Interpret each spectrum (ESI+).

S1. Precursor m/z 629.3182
strong (>30%): 253.195 [C19H25+] 271.205 [C19H27O+] 299.201 [C20H27O2+]
medium (5-30%): 85.029 [C4H5O2+] 97.029 [C5H5O2+] 115.039 [C5H7O3+] 133.050 [C5H9O4+] 317.210 [C20H29O3+]
weak (<5%): 57.899 127.041 145.048 164.214 243.212 564.792 616.676
ID: C31H49O13+; most likely C31H48O13 as [M+H]+. No structure assigned. Likely class: Prenol lipids. Retention 5.4 min.

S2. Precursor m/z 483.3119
strong (>30%): 465.302 [C30H41O4+] 483.313 [C30H43O5+ precursor]
medium (5-30%): 135.118 [C10H15+] 147.117 [C11H15+] 231.139 [C15H19O2+] 233.155 [C15H21O2+] 336.961 447.289 [C30H39O3+] 453.303
weak (<5%): 107.086 [C8H11+] 119.086 [C9H11+] 149.133 [C11H17+] 161.134 [C12H17+] 173.134 [C13H17+] 175.148 [C13H19+] 187.148 [C14H19+] 189.128 [C13H17O+] 189.164 [C14H21+] 203.144 [C14H19O+] 249.149 [C15H21O3+] 299.202 [C20H27O2+] 437.306 [C29H41O3+]
ID: Tentative composition C30H43O5+. This scan alone may not settle the call. Retention 5.4 min.

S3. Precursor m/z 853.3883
strong (>30%): 483.310 501.321
medium (5-30%): 85.029 [C4H5O2+] 141.018 [C6H5O4+] 159.029 [C6H7O5+] 453.298 465.301 [C30H41O4+]
weak (<5%): 113.093 137.941 171.118 177.039 189.163 203.143 205.159 [C14H21O+] 210.890 233.153 [C15H21O2+] 249.147 250.925 259.133 [C16H19O3+] 369.788 447.289 641.330
ID: C40H62NaO18+; most likely C40H62O18 as [M+Na]+. No structure assigned. This ion alone may not settle the call. Retention 5.4 min.

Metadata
Organism: Glycyrrhiza lepidota
Mass spectrometer: Orbitrap Fusion
Setting: botanical garden, adult live plants
Dataset: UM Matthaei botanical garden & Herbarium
Keywords: Plant peptides
MassIVE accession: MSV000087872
